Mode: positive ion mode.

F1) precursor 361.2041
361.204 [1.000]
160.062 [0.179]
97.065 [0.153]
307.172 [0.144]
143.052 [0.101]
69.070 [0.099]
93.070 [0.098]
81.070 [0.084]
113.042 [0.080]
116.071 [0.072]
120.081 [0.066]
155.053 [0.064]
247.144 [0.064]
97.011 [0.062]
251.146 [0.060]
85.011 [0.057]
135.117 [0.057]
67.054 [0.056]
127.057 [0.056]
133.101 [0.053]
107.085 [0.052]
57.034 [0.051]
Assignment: Precursor loses 3 H2O to 307.172. Low-mass fragments fit 135.117 C10H15+, 133.101 C10H13+, 120.081 C8H10N+, 116.071 C5H10NO2+, 107.085 C8H11+, 97.065 C6H9O+, 93.070 C7H9+, 81.070 C6H9+, 69.070 C5H9+, 67.054 C5H7+, 57.034 C3H5O+. Commonly read as 120.081 (phenylalanine immonium), though other structures fit. RT = 2.8 min

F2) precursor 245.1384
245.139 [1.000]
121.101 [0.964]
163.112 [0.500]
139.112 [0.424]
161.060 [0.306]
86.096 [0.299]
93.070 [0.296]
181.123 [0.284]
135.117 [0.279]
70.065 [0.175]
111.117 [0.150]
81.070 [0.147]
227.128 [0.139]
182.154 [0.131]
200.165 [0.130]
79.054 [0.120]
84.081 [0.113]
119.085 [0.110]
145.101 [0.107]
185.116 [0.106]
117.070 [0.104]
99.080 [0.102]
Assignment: Precursor loses H2O to 227.128, CH2O2 + H2O to 181.123, C6H10O4 to 99.080. Low-mass fragments fit 139.112 C9H15O+, 135.117 C10H15+, 121.101 C9H13+, 111.117 C8H15+, 93.070 C7H9+, 86.096 C5H12N+, 84.081 C5H10N+, 81.070 C6H9+, 79.054 C6H7+, 70.065 C4H8N+. Commonly read as 86.096 (leucine or isoleucine immonium), 70.065 (proline immonium), though other structures fit. RT = 2.9 min

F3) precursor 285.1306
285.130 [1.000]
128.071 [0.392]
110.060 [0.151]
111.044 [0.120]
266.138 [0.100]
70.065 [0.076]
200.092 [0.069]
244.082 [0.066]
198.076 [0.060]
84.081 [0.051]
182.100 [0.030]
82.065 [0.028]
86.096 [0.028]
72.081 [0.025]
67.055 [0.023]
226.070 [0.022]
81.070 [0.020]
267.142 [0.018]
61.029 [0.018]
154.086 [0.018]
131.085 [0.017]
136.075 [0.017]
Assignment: Low-mass fragments fit 128.071 C6H10NO2+, 110.060 C6H8NO+, 86.096 C5H12N+, 84.081 C5H10N+, 82.065 C5H8N+, 81.070 C6H9+, 72.081 C4H10N+, 70.065 C4H8N+, 67.055 C5H7+. Commonly read as 70.065 (proline immonium), though other structures fit. RT = 2.9 min

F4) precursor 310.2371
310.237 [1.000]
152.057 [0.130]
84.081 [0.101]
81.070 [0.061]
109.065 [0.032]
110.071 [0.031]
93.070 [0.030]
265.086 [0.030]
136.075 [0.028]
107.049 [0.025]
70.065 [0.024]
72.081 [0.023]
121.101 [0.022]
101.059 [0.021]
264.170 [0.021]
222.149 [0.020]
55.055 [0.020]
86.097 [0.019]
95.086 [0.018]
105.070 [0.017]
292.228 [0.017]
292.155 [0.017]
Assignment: The ion is C18H32NO3+. A better scan would help confirm this. RT = 2.9 min.
Peak assignments: 55.055 C4H7+; 70.065 C4H8N+; 72.081 C4H10N+; 81.070 C6H9+; 84.081 C5H10N+; 86.097 C5H12N+; 93.070 C7H9+; 95.086 C7H11+; 101.059 C5H9O2+; 105.070 C8H9+; 107.049 C7H7O+; 109.065 C7H9O+; 121.101 C9H13+; 136.075 C8H10NO+; 222.149 C13H20NO2+; 292.228 C18H30NO2+; 310.237 C18H32NO3+ precursor

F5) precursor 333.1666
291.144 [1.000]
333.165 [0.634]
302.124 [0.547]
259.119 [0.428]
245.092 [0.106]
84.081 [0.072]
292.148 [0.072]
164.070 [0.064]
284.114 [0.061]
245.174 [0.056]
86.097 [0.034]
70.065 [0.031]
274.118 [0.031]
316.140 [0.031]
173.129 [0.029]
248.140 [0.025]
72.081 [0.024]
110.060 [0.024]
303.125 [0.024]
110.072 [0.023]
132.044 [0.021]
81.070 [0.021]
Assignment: Tentative composition C15H21N6O3+. A better scan would help confirm this. RT = 2.9 min.
Peak assignments: 84.081 C5H10N+; 164.070 C9H10NO2+; 245.092 C13H13N2O3+; 259.119 C13H15N4O2+; 284.114 C14H14N5O2+; 291.144 C14H19N4O3+; 302.124 C14H16N5O3+; 333.165 C15H21N6O3+ precursor

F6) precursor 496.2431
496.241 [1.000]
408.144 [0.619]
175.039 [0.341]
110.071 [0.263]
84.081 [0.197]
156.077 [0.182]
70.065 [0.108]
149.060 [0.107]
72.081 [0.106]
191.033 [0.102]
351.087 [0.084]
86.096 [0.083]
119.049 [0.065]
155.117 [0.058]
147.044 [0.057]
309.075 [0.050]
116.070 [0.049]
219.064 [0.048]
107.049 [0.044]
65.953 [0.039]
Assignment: Low-mass fragments fit 156.077 C6H10N3O2+, 116.070 C5H10NO2+, 110.071 C5H8N3+, 107.049 C7H7O+, 86.096 C5H12N+, 84.081 C5H10N+, 72.081 C4H10N+, 70.065 C4H8N+. Commonly read as 110.071 (histidine immonium), 84.081 (lysine or pipecolate immonium), 70.065 (proline immonium), though other structures fit. Ranked ion formulas (unconfirmed): C27H34N3O6+ (score 0.47, explains 97%). RT = 2.9 min

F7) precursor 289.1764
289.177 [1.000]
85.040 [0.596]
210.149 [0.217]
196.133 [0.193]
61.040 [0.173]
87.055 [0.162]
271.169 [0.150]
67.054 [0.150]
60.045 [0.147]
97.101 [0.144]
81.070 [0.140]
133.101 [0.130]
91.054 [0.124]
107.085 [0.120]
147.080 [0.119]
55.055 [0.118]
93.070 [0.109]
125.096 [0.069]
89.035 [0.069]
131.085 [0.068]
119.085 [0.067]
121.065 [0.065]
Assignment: Ranked ion formulas (unconfirmed): C13H25N2O5+ (score 0.65, explains 95%). If right, neutral C13H24N2O5, [M+H]+. Assuming C13H25N2O5+: fragments: 210.149 C12H20NO2+, 196.133 C11H18NO2+, 147.080 C10H11O+, 133.101 C10H13+, 131.085 C10H11+, 125.096 C8H13O+, 121.065 C8H9O+, 119.085 C9H11+, 107.085 C8H11+, 97.101 C7H13+, 93.070 C7H9+, 91.054 C7H7+, 89.035 C2H5N2O2+, 87.055 C3H7N2O+, 85.040 C3H5N2O+, 81.070 C6H9+, 67.054 C5H7+, 60.045 C2H6NO+, 55.055 C4H7+. RT = 2.9 min

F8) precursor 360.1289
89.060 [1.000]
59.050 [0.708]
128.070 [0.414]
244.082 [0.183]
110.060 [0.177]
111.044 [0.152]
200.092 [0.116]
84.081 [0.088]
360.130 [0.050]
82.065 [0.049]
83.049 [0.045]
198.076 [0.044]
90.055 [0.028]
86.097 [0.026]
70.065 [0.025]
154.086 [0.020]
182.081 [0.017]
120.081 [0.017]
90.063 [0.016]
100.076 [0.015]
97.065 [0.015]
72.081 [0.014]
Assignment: Tentative composition C15H22NO9+. This ion alone may not settle the call. RT = 2.9 min.
Peak assignments: 59.050 C3H7O+; 82.065 C5H8N+; 83.049 C5H7O+; 84.081 C5H10N+; 89.060 C4H9O2+; 110.060 C6H8NO+; 111.044 C6H7O2+; 128.070 C6H10NO2+; 198.076 C9H12NO4+; 200.092 C9H14NO4+; 244.082 C10H14NO6+; 360.130 C15H22NO9+ precursor

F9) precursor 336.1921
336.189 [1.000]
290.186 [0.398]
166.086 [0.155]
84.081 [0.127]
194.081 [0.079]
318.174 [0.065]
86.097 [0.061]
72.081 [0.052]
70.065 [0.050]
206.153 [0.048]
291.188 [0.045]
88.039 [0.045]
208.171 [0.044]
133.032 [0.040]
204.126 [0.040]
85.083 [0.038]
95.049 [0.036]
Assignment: Low-mass fragments fit 95.049 C6H7O+, 88.039 C3H6NO2+, 86.097 C5H12N+, 84.081 C5H10N+, 72.081 C4H10N+, 70.065 C4H8N+. Commonly read as 86.097 (leucine or isoleucine immonium), 84.081 (lysine or pipecolate immonium), though other structures fit. Ranked ion formulas (unconfirmed): C17H26N3O4+ (score 0.49, explains 75%). RT = 2.9 min

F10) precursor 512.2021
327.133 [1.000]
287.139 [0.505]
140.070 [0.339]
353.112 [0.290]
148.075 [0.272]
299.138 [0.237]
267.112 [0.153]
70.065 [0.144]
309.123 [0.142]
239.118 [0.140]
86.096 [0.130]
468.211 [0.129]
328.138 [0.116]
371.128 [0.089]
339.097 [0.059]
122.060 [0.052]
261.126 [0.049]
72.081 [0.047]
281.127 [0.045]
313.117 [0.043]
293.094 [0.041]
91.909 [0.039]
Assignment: Tentative composition C26H30N3O8+. RT = 2.9 min.
Peak assignments: 70.065 C4H8N+; 72.081 C4H10N+; 86.096 C5H12N+; 122.060 C7H8NO+; 140.070 C7H10NO2+; 148.075 C9H10NO+; 239.118 C15H15N2O+; 267.112 C16H15N2O2+; 281.127 C17H17N2O2+; 287.139 C16H19N2O3+; 299.138 C17H19N2O3+; 309.123 C18H17N2O3+; 313.117 C17H17N2O4+; 327.133 C18H19N2O4+; 339.097 C18H15N2O5+; 353.112 C19H17N2O5+; 371.128 C24H19O4+; 468.211 C25H30N3O6+

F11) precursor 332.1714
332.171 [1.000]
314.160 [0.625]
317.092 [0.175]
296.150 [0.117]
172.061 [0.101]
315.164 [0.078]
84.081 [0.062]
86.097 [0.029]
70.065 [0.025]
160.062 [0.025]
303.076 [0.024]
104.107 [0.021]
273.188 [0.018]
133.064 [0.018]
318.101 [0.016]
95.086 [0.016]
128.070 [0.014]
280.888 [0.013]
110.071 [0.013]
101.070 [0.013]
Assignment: Precursor loses H2O to 314.160, 2 H2O to 296.150. Low-mass fragments fit 84.081 C5H10N+. Ranked ion formulas (unconfirmed): C15H26NO7+ (score 0.34, explains 54%). RT = 2.9 min

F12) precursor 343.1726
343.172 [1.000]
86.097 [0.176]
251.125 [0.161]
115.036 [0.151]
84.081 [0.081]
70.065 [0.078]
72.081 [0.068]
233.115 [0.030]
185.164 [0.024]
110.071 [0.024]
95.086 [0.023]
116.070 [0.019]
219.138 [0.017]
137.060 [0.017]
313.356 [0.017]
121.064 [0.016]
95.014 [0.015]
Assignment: Low-mass fragments fit 137.060 C8H9O2+, 116.070 C5H10NO2+, 95.086 C7H11+, 86.097 C5H12N+, 84.081 C5H10N+, 72.081 C4H10N+, 70.065 C4H8N+. Commonly read as 86.097 (leucine or isoleucine immonium), 84.081 (lysine or pipecolate immonium), 70.065 (proline immonium), though other structures fit. RT = 2.9 min

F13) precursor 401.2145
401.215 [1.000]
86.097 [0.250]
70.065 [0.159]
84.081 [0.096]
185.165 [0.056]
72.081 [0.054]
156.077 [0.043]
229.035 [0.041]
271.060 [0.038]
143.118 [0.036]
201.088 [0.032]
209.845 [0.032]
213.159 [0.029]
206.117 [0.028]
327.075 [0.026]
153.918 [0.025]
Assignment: Low-mass fragments fit 143.118 C7H15N2O+, 86.097 C5H12N+, 84.081 C5H10N+, 72.081 C4H10N+, 70.065 C4H8N+. Commonly read as 86.097 (leucine or isoleucine immonium), 84.081 (lysine or pipecolate immonium), 70.065 (proline immonium), though other structures fit. RT = 2.9 min

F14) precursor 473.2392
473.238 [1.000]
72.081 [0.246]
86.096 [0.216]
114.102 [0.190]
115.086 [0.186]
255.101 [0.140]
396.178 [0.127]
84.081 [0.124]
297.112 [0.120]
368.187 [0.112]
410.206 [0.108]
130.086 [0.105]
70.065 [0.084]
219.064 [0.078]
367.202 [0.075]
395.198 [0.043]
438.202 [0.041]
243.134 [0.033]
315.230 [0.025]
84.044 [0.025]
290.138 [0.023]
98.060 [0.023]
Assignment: C24H33N4O6+; most likely C24H32N4O6 as [M+H]+. No structure assigned. A better scan would help confirm this. RT = 2.9 min.
Peak assignments: 70.065 C4H8N+; 72.081 C4H10N+; 84.044 C4H6NO+; 84.081 C5H10N+; 86.096 C5H12N+; 98.060 C5H8NO+; 114.102 C5H12N3+; 115.086 C5H11N2O+; 130.086 C6H12NO2+; 219.064 C12H11O4+; 243.134 C11H19N2O4+; 255.101 C16H15O3+; 290.138 C16H20NO4+; 297.112 C18H17O4+; 367.202 C22H27N2O3+; 368.187 C22H26NO4+; 395.198 C23H27N2O4+; 410.206 C23H28N3O4+; 438.202 C24H28N3O5+; 473.238 C24H33N4O6+ precursor

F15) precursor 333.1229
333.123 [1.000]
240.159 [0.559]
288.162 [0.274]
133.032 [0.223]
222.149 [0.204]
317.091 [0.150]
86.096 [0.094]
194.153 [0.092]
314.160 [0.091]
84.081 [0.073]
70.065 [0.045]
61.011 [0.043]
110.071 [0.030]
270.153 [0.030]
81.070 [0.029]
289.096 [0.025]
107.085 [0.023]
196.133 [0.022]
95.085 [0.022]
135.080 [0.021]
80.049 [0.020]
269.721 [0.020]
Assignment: Tentative composition C20H17N2O3+. A better scan would help confirm this. Some main peaks are unassigned, so the spectrum may be mixed. RT = 2.9 min

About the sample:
Species: Mus musculus
MS platform: Q Exactive
Sample: sleep: ad libitum; extract: methanol-water (1:1); latitude and longitude as deposited: 42.06 N, 87.67 W; treatment: BBS (control); strain: C57BL/6N; method: C18 reverse phase, positive mode, Q Exactive; material: stool; time: post stress
Title: ONR Primary - Stool
